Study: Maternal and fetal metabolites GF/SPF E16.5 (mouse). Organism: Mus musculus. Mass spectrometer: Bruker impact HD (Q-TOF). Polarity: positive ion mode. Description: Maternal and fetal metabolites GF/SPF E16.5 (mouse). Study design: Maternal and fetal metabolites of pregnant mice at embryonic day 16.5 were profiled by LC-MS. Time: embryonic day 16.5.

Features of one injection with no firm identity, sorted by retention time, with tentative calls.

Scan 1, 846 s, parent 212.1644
82.942|4
96.911|5
109.099|5
129.048|6
130.086|94 = C6H12NO2+
131.091|7
168.012|7
170.186|13
172.975|6
196.090|4
212.163|100 = C12H22NO2+ (precursor)
Annotation?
C12H22NO2+; most likely C12H21NO2 as [M+H]+. No structure assigned. This scan alone may not settle the call. (p = 0.81)

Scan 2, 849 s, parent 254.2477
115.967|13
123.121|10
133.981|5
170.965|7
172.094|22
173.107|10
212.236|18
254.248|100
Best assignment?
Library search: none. No confident formula. Mass differences fit C2H2O to 212.236.

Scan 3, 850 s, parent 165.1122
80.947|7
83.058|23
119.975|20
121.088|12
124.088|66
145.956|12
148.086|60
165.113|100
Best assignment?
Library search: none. No confident formula. Mass differences fit NH3 to 148.086. Low-mass fragments fit 148.086 C8H10N3+.

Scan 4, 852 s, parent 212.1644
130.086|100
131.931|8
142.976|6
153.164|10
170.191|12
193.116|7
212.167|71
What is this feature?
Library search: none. Ranked ion formulas (unconfirmed): C12H22NO2+ (score 0.30, explains 38%). Low-mass fragments fit 130.086 C6H12NO2+.

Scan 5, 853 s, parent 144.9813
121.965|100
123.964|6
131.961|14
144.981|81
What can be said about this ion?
Reads as inorganic or metal-containing ion. (p = 0.80)

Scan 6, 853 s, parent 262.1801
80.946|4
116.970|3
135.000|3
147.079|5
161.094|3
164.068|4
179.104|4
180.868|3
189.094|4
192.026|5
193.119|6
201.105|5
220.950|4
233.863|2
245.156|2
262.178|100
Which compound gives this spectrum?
Best ion formula, uncertain: C16H24NO2+.

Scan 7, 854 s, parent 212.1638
82.944|15
97.102|9
117.910|11
130.086|97 = C6H12NO2+
153.163|10 = C11H21+
164.924|7
170.191|15
193.001|7
212.163|100 = C12H22NO2+ (precursor)
Best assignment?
C12H22NO2+; most likely C12H21NO2 as [M+H]+. No structure assigned. This scan alone may not settle the call. (p = 0.81)

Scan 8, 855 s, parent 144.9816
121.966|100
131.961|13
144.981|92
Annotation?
Reads as inorganic or metal-containing ion. (p = 0.80)

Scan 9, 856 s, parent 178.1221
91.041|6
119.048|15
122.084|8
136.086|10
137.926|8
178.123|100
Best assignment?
Composition C11H16NO+; not identified further. This scan alone may not settle the call.

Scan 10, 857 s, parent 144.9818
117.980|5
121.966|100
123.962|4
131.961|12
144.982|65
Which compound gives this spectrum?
Reads as inorganic or metal-containing ion. (p = 0.80)

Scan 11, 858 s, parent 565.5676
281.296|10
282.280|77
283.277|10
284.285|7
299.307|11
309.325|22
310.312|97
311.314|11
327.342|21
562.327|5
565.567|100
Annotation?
Best ion formula, uncertain: C36H73N2O2+. The call may need more than this one scan.

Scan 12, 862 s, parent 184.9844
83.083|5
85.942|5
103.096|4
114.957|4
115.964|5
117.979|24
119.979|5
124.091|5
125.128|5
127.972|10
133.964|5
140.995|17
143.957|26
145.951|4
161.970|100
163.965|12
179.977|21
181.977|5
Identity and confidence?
Reads as inorganic or metal-containing ion. (p = 0.80)

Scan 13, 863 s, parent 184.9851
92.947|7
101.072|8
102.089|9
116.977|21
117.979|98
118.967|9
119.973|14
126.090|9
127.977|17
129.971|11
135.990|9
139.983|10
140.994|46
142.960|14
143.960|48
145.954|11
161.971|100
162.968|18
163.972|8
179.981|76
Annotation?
Reads as inorganic or metal-containing ion. (p = 0.80)

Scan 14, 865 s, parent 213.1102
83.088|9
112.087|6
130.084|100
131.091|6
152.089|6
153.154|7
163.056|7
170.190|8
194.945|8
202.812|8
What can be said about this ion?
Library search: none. No confident formula. Low-mass fragments fit 112.087 C5H10N3+.

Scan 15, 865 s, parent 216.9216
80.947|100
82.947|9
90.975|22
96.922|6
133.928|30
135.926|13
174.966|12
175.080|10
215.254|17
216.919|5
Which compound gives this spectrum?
Reads as inorganic or metal-containing ion. (p = 0.80)

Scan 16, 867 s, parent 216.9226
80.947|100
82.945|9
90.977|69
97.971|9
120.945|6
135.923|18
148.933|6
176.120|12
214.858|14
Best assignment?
Reads as inorganic or metal-containing ion. (p = 0.80)

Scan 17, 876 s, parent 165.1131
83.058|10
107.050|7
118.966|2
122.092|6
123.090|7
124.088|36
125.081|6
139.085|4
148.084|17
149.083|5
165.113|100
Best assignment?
Composition C8H13N4+; not identified further. This scan alone may not settle the call.

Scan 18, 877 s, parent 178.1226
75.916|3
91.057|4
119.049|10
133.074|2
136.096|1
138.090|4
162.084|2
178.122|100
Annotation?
Composition C11H16NO+; not identified further.

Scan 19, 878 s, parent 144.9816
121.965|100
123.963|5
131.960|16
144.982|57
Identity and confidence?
Reads as inorganic or metal-containing ion. (p = 0.80)
